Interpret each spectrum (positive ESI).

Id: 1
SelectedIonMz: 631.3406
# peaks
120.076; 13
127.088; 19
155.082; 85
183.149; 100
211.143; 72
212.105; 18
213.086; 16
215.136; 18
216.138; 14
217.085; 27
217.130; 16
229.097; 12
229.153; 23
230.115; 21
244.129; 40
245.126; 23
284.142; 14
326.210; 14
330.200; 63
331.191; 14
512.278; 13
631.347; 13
Likely formula C31H46N6O8 ([M+H]+, ion C31H47N6O8+). This scan alone may not settle the call. Estimated probability 0.87. Eluted at 210 s.
Peak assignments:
631.347 C31H47N6O8+ precursor
512.278 C28H38N3O6+ (C3H9N3O2 lost)
244.129 C10H18N3O4+
229.153 C11H21N2O3+
229.097 C13H13N2O2+
217.130 C8H17N4O3+
216.138 C14H18NO+
211.143 C11H19N2O2+
183.149 C10H19N2O+
155.082 C7H11N2O2+
120.076 C3H10N3O2+

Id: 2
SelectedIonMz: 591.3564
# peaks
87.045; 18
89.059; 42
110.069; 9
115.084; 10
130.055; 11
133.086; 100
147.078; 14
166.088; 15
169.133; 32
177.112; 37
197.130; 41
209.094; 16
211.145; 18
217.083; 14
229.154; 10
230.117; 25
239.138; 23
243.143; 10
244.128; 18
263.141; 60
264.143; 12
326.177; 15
Likely HO-PEG13-OH, OCCOCCOCCOCCOCCOCCOCCOCCOCCOCCOCCOCCOCCO (C26H54O14, [M+H]+). Estimated probability 0.82. Eluted at 200 s.
Peak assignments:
263.141 C19H19O+
209.094 C15H13O+
197.130 C15H17+
177.112 C8H17O4+ (piece *CCOCCOCCOCCO)
133.086 C6H13O3+ (piece *CCOCCOCCO)
89.059 C4H9O2+ (piece *CCOCCO)
87.045 C4H7O2+
Ranked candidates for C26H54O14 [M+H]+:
82% HO-PEG13-OH, OCCOCCOCCOCCOCCOCCOCCOCCOCCOCCOCCOCCOCCO
18% other

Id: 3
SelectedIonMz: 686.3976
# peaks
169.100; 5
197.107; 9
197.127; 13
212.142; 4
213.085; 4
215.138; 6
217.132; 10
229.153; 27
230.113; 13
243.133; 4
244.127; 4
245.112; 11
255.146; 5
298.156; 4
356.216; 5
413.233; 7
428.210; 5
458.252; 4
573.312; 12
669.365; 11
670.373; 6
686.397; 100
[M+H]+ of C33H51N9O7; a weak lead is CCC(C)C(NC(=O)C1CCCN1C(=O)C(Cc1ccccc1)NC(=O)C1CCCN1C(=O)CNC(=O)C(N)CCCNC(=N)N)C(=O)O or something close to it. Class: Polypeptides. This scan alone may not settle the call. Estimated probability 0.65. Eluted at 207 s.
Peak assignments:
686.397 C33H52N9O7+ precursor
670.373 C32H48N9O7+ (CH4 lost)
669.365 C33H49N8O7+ (NH3 lost)
212.142 C15H18N+
197.107 C13H13N2+
169.100 C13H13+
Ranked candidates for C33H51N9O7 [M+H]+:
65% CCC(C)C(NC(=O)C1CCCN1C(=O)C(Cc1ccccc1)NC(=O)C1CCCN1C(=O)CNC(=O)C(N)CCCNC(=N)N)C(=O)O
35% other

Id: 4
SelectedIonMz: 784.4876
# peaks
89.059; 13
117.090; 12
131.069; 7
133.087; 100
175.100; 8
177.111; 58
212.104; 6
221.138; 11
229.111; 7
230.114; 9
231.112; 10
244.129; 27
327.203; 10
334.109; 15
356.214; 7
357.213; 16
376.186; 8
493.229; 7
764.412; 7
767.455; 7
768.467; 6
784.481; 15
[M+NH4]+ of C34H70O18; best candidate, uncertain: HO-PEG17-OH, OCCOCCOCCOCCOCCOCCOCCOCCOCCOCCOCCOCCOCCOCCOCCOCCOCCO. Estimated probability 0.56. Eluted at 214 s.
Peak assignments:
784.481 C34H74NO18+ precursor
768.467 C33H70NO18+ (CH4 lost)
767.455 C34H71O18+ (NH3 lost)
357.213 C15H33O9+
327.203 C14H31O8+
221.138 C10H21O5+
177.111 C8H17O4+
133.087 C6H13O3+
131.069 C6H11O3+
117.090 C6H13O2+
89.059 C4H9O2+
Ranked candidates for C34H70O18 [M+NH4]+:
56% HO-PEG17-OH, OCCOCCOCCOCCOCCOCCOCCOCCOCCOCCOCCOCCOCCOCCOCCOCCOCCO
44% other

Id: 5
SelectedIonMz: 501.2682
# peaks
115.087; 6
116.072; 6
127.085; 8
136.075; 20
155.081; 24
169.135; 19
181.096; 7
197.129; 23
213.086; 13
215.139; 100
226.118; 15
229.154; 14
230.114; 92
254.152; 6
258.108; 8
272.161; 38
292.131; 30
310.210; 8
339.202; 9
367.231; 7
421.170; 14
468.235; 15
Fragments with one fitting formula: 116.072 C5H10NO2+, 115.087 C5H11N2O+. Eluted at 214 s.

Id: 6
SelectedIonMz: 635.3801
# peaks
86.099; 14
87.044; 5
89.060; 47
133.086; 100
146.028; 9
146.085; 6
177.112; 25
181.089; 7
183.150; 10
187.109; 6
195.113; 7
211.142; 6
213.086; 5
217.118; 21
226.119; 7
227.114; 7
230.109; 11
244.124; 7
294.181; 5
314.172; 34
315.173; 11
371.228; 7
Likely HO-PEG14-OH, OCCOCCOCCOCCOCCOCCOCCOCCOCCOCCOCCOCCOCCOCCO (C28H58O15, [M+H]+). Estimated probability 0.82. Eluted at 203 s.
Peak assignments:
371.228 C16H35O9+ (piece *OCCOCCOCCOCCOCCOCCOCCOCCO)
227.114 C8H19O7+
177.112 C8H17O4+ (piece *CCOCCOCCOCCO)
133.086 C6H13O3+ (piece *CCOCCOCCO)
89.060 C4H9O2+ (piece *CCOCCO)
87.044 C4H7O2+
Ranked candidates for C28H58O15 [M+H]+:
82% HO-PEG14-OH, OCCOCCOCCOCCOCCOCCOCCOCCOCCOCCOCCOCCOCCOCCO
18% other

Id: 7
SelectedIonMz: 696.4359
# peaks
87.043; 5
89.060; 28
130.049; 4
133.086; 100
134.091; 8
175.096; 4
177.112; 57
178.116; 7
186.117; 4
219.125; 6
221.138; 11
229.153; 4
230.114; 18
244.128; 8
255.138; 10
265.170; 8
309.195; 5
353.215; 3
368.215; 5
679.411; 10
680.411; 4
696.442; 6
Likely HO-PEG15-OH, OCCOCCOCCOCCOCCOCCOCCOCCOCCOCCOCCOCCOCCOCCOCCO (C30H62O16, [M+NH4]+). Class: Organooxygen compounds. Estimated probability 0.71. Eluted at 208 s.
Peak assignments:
696.442 C30H66NO16+ precursor
680.411 C29H62NO16+ (CH4 lost)
679.411 C30H63O16+ (NH3 lost)
255.138 C17H19O2+
221.138 C10H21O5+ (piece *CCOCCOCCOCCOCCO)
177.112 C8H17O4+ (piece *CCOCCOCCOCCO)
175.096 C8H15O4+
133.086 C6H13O3+ (piece *CCOCCOCCO)
89.060 C4H9O2+ (piece *CCOCCO)
87.043 C4H7O2+
Ranked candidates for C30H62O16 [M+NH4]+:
71% HO-PEG15-OH, OCCOCCOCCOCCOCCOCCOCCOCCOCCOCCOCCOCCOCCOCCOCCO
29% other

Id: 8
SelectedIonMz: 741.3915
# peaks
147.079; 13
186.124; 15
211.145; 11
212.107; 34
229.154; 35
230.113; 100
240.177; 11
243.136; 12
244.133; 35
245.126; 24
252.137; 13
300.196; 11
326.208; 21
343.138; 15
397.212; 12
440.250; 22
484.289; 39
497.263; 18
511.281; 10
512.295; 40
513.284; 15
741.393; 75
Likely formula C36H52N8O9 ([M+H]+, ion C36H53N8O9+). This scan alone may not settle the call. Estimated probability 0.88. Eluted at 202 s.
Peak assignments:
741.393 C36H53N8O9+ precursor
212.107 C14H14NO+
211.145 C11H19N2O2+
186.124 C8H16N3O2+
Ranked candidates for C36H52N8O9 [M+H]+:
44% CCC(C)C(NC(=O)C1CCCN1C(=O)CNC(=O)C1CCCN1C(=O)C(N)Cc1ccccc1)C(=O)N1CCCC1C(=O)NC(CC(N)=O)C(=O)O
3% CC(C)CC(NC(=O)C1CCCN1C(=O)CNC(=O)C1CCCN1C(=O)C(N)Cc1ccccc1)C(=O)N1CCCC1C(=O)NC(CC(N)=O)C(=O)O (in silico)
53% other

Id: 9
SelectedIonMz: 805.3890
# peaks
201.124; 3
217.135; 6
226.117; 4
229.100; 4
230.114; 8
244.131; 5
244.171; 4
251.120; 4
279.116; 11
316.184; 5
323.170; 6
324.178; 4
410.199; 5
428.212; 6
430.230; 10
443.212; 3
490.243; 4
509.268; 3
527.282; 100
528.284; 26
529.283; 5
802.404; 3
Likely formula C37H56N8O10S ([M+H]+, ion C37H57N8O10S+). Estimated probability 0.81. Eluted at 211 s.
Peak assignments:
226.117 C10H16N3O3+
Ranked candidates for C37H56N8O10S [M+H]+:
21% CSCCC(N)C(=O)NC(Cc1ccccc1)C(=O)N1CCCC1C(=O)N1CCCC1C(=O)NC(CCC(N)=O)C(=O)NC(CO)C(=O)NC(C(=O)O)C(C)C (in silico)
79% other

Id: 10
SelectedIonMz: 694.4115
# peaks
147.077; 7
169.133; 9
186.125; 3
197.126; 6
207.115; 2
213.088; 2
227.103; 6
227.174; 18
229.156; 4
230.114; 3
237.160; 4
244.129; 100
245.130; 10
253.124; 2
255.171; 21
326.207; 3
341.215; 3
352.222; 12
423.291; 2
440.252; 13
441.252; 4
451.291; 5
Likely formula C33H55N7O9 ([M+H]+, ion C33H56N7O9+). Estimated probability 0.74. Eluted at 212 s.
Peak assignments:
255.171 C13H23N2O3+
237.160 C13H21N2O2+
227.174 C12H23N2O2+
169.133 C9H17N2O+
147.077 C5H11N2O3+

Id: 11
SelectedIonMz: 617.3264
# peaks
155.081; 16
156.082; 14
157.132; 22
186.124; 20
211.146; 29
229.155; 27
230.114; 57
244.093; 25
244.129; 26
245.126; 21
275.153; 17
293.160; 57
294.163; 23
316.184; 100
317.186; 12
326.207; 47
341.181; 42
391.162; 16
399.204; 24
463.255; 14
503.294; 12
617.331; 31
Likely formula C30H44N6O8 ([M+H]+, ion C30H45N6O8+). Class: Polypeptides. This scan alone may not settle the call. Estimated probability 0.85. Eluted at 210 s.
Peak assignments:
617.331 C30H45N6O8+ precursor
503.294 C25H39N6O5+ (C5H6O3 lost)
391.162 C18H23N4O6+
326.207 C16H28N3O4+
244.129 C10H18N3O4+
244.093 C9H14N3O5+
230.114 C9H16N3O4+
229.155 C11H21N2O3+
186.124 C8H16N3O2+
156.082 C11H10N+
155.081 C7H11N2O2+
Ranked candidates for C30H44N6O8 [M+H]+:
7% CCC(C)C(NC(=O)C1CCCN1C(=O)C(Cc1ccccc1)NC(=O)C1CCCN1C(=O)CN)C(=O)NC(CO)C(=O)O (in silico)
3% CC(C)CC(NC(=O)C1CCCN1C(=O)C(Cc1ccccc1)NC(=O)C1CCCN1C(=O)CN)C(=O)NC(CO)C(=O)O (in silico)
90% other

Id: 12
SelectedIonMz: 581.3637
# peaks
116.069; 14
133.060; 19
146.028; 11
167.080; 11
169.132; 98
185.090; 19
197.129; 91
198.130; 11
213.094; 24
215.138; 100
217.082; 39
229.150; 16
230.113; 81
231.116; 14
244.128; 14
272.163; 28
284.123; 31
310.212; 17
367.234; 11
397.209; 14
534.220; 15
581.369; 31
[M+H]+ of C28H48N6O7; a weak lead is CC(C)CC(NC(=O)C(NC(=O)C1CCCN1)C(C)C)C(=O)NCC(=O)N1CCCC1C(=O)NC(C(=O)O)C(C)C or something close to it. Estimated probability 0.51. Eluted at 202 s.
Peak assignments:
581.369 C28H49N6O7+ precursor
397.209 C18H29N4O6+ (C10H20N2O lost)
310.212 C16H28N3O3+
284.123 C12H18N3O5+
244.128 C10H18N3O4+
230.113 C9H16N3O4+
215.138 C10H19N2O3+
197.129 C10H17N2O2+
133.060 C4H9N2O3+
116.069 C5H10NO2+
Ranked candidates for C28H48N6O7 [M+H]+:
41% CC(C)CC(NC(=O)C(NC(=O)C1CCCN1)C(C)C)C(=O)NCC(=O)N1CCCC1C(=O)NC(C(=O)O)C(C)C
59% other

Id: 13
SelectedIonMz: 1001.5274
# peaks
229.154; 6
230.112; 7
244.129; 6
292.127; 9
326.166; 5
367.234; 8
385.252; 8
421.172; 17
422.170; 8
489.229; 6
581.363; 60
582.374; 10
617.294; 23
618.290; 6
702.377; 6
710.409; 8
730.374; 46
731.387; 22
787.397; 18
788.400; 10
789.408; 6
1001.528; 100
[M+H]+ of C47H72N10O14; a weak lead is CC(C)CC(NC(=O)C(NC(=O)C1CCCN1C(=O)C(CCC(=O)O)NC(=O)C(CCC(N)=O)NC(=O)C(N)Cc1ccc(O)cc1)C(C)C)C(=O)NCC(=O)N1CCCC1C(=O)NC(C(=O)O)C(C)C or something close to it. Class: Carboxylic acids and derivatives. Estimated probability 0.51. Eluted at 214 s.
Ranked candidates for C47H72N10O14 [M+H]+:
43% CC(C)CC(NC(=O)C(NC(=O)C1CCCN1C(=O)C(CCC(=O)O)NC(=O)C(CCC(N)=O)NC(=O)C(N)Cc1ccc(O)cc1)C(C)C)C(=O)NCC(=O)N1CCCC1C(=O)NC(C(=O)O)C(C)C
57% other

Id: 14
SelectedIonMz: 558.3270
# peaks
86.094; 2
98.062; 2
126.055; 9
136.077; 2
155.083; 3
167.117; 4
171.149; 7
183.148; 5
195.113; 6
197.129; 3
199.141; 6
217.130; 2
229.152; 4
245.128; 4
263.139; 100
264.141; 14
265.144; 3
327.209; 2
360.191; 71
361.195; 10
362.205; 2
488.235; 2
Likely CC(C)C(N)C(=O)NC(C(=O)N1CCCC1C(=O)N1CCCC1C(=O)NC(Cc1ccccc1)C(=O)O)C(C)C or a close isomer (C29H43N5O6, [M+H]+). Estimated probability 0.76. Eluted at 210 s.
Peak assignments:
263.139 C14H19N2O3+
195.113 C10H15N2O2+
183.148 C10H19N2O+
171.149 C9H19N2O+
126.055 C6H8NO2+
Ranked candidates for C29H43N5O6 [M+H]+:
76% CC(C)C(N)C(=O)NC(C(=O)N1CCCC1C(=O)N1CCCC1C(=O)NC(Cc1ccccc1)C(=O)O)C(C)C
24% other

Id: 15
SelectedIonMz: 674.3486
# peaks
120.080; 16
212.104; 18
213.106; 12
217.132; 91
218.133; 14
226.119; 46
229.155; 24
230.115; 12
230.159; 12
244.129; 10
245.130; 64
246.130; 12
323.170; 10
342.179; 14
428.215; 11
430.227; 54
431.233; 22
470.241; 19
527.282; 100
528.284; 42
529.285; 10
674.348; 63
Likely CC(C)C(NC(=O)C(CO)NC(=O)C(CCC(N)=O)NC(=O)C1CCCN1C(=O)C1CCCN1C(=O)C(N)Cc1ccccc1)C(=O)O or a close isomer (C32H47N7O9, [M+H]+). Class: Polypeptides. Estimated probability 0.72. Eluted at 201 s.
Peak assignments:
674.348 C32H48N7O9+ precursor
230.159 C9H20N5O2+
229.155 C11H21N2O3+
226.119 C10H16N3O3+
217.132 C13H17N2O+
120.080 C8H10N+
Ranked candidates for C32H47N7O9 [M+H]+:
72% CC(C)C(NC(=O)C(CO)NC(=O)C(CCC(N)=O)NC(=O)C1CCCN1C(=O)C1CCCN1C(=O)C(N)Cc1ccccc1)C(=O)O
28% other

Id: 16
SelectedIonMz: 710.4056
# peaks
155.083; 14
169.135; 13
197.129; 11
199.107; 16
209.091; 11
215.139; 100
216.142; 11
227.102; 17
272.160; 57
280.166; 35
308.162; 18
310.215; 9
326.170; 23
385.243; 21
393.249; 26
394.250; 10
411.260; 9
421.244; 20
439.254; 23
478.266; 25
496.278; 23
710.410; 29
[M+H]+ of C33H55N7O10; a weak lead is CC(C)CC(NC(=O)C(NC(=O)C1CCCN1C(=O)C(N)CCC(=O)O)C(C)C)C(=O)NCC(=O)N1CCCC1C(=O)NC(C(=O)O)C(C)C or something close to it. Class: Polypeptides. Estimated probability 0.66. Eluted at 205 s.
Peak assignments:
710.410 C33H56N7O10+ precursor
496.278 C23H38N5O7+
280.166 C14H22N3O3+
215.139 C10H19N2O3+
209.091 C10H13N2O3+
199.107 C9H15N2O3+
197.129 C10H17N2O2+
169.135 C9H17N2O+
155.083 C7H11N2O2+
Ranked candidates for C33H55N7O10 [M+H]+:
66% CC(C)CC(NC(=O)C(NC(=O)C1CCCN1C(=O)C(N)CCC(=O)O)C(C)C)C(=O)NCC(=O)N1CCCC1C(=O)NC(C(=O)O)C(C)C
34% other

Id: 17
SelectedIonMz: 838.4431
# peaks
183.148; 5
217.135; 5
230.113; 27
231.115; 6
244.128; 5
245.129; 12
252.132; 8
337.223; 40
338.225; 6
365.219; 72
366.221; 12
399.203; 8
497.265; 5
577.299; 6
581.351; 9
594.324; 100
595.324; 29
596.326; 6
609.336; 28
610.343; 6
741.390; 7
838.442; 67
[M+H]+ of C41H59N9O10; a weak lead is CCC(C)C(NC(=O)C1CCCN1C(=O)CNC(=O)C1CCCN1C(=O)C(Cc1ccccc1)NC(=O)C1CCCN1)C(=O)N1CCCC1C(=O)NC(CC(N)=O)C(=O)O or something close to it. Estimated probability 0.51. Eluted at 208 s.
Peak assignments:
838.442 C41H60N9O10+ precursor
741.390 C36H53N8O9+ (C5H7NO lost)
217.135 C13H17N2O+
183.148 C10H19N2O+
Ranked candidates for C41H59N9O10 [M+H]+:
51% CCC(C)C(NC(=O)C1CCCN1C(=O)CNC(=O)C1CCCN1C(=O)C(Cc1ccccc1)NC(=O)C1CCCN1)C(=O)N1CCCC1C(=O)NC(CC(N)=O)C(=O)O
5% CC(C)CC(NC(=O)C1CCCN1C(=O)CNC(=O)C1CCCN1C(=O)C(Cc1ccccc1)NC(=O)C1CCCN1)C(=O)N1CCCC1C(=O)NC(CC(N)=O)C(=O)O (in silico)
44% other

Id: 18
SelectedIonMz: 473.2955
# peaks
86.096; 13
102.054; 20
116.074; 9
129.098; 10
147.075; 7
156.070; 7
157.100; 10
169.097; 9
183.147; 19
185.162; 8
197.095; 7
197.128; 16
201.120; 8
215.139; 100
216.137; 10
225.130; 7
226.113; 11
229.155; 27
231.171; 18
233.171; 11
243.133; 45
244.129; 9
Likely formula C22H40N4O7 ([M+H]+, ion C22H41N4O7+). This scan alone may not settle the call. Estimated probability 0.87. Eluted at 203 s.
Peak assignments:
244.129 C10H18N3O4+
243.133 C11H19N2O4+
231.171 C11H23N2O3+
229.155 C11H21N2O3+
216.137 C14H18NO+
215.139 C10H19N2O3+
197.128 C10H17N2O2+
197.095 C14H13O+
183.147 C10H19N2O+
169.097 C8H13N2O2+
157.100 C12H13+
147.075 C5H11N2O3+
86.096 C5H12N+

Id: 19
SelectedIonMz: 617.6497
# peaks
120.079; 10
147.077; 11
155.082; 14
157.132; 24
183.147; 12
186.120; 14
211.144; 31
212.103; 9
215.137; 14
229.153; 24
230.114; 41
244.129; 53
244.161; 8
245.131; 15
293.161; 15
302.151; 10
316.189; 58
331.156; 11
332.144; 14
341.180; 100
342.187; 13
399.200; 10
No annotation. Eluted at 206 s.

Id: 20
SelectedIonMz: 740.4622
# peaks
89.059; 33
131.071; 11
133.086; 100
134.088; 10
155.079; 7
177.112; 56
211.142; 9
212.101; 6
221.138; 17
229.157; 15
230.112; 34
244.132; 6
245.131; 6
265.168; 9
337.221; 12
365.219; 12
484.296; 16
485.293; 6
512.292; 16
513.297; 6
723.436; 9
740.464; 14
[M+NH4]+ of C32H66O17; best candidate, uncertain: HO-PEG16-OH, OCCOCCOCCOCCOCCOCCOCCOCCOCCOCCOCCOCCOCCOCCOCCOCCO. Estimated probability 0.63. Eluted at 211 s.
Peak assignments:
740.464 C32H70NO17+ precursor
723.436 C32H67O17+ (NH3 lost)
365.219 C17H33O8+
337.221 C16H33O7+
245.131 C19H17+
244.132 C15H18NO2+
229.157 C16H21O+
221.138 C10H21O5+
177.112 C8H17O4+
133.086 C6H13O3+
131.071 C6H11O3+
89.059 C4H9O2+
Ranked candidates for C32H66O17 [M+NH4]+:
63% HO-PEG16-OH, OCCOCCOCCOCCOCCOCCOCCOCCOCCOCCOCCOCCOCCOCCOCCOCCO
37% other

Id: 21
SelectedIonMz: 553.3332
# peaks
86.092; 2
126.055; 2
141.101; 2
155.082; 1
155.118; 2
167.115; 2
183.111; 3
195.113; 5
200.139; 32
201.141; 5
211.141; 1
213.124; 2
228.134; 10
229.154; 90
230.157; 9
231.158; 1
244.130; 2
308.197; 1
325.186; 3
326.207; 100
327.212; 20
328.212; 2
[M+H]+ of C26H44N6O7; a weak lead is CCC(C)C(NC(=O)C(N)CC(N)=O)C(=O)N1CCCC1C(=O)N1CCCC1C(=O)NC(CC(C)C)C(=O)O or something close to it. Class: Polypeptides. Estimated probability 0.53. Eluted at 202 s.
Peak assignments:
229.154 C11H21N2O3+
228.134 C10H18N3O3+
200.139 C9H18N3O2+
195.113 C10H15N2O2+
Ranked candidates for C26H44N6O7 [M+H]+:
30% CCC(C)C(NC(=O)C(N)CC(N)=O)C(=O)N1CCCC1C(=O)N1CCCC1C(=O)NC(CC(C)C)C(=O)O
10% CCC(C)C(NC(=O)C1CCCN1C(=O)C1CCCN1C(=O)C(NC(=O)C(N)CC(N)=O)C(C)CC)C(=O)O (in silico)
60% other

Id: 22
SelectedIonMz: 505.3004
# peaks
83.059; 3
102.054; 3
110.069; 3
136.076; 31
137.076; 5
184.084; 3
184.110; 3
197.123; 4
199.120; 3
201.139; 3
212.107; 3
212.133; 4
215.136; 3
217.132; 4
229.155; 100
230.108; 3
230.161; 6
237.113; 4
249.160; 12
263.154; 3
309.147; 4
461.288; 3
[M+H]+ of C26H40N4O6; a weak lead is CCC(C)C(NC(=O)C1CCCN1C(=O)C(NC(=O)C(N)Cc1ccc(O)cc1)C(C)CC)C(=O)O or something close to it. Estimated probability 0.52. Eluted at 210 s.
Peak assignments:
249.160 C14H21N2O2+
229.155 C11H21N2O3+
136.076 C8H10NO+
Ranked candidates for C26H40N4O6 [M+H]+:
38% CCC(C)C(NC(=O)C1CCCN1C(=O)C(NC(=O)C(N)Cc1ccc(O)cc1)C(C)CC)C(=O)O
3% CCC(C)C(NC(=O)C1CCCN1C(=O)C(CC(C)C)NC(=O)C(N)Cc1ccc(O)cc1)C(=O)O (in silico)
3% CCC(C)C(NC(=O)C(N)Cc1ccc(O)cc1)C(=O)N1CCCC1C(=O)NC(CC(C)C)C(=O)O (in silico)
56% other

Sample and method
Instrument: maXis
Sample metadata: setting: bioreactor; treatment: Leucochoic acid; time: 6 h
Data set: Bile Acid Bioreactor Samples
Tags: Bile Acids
Accession: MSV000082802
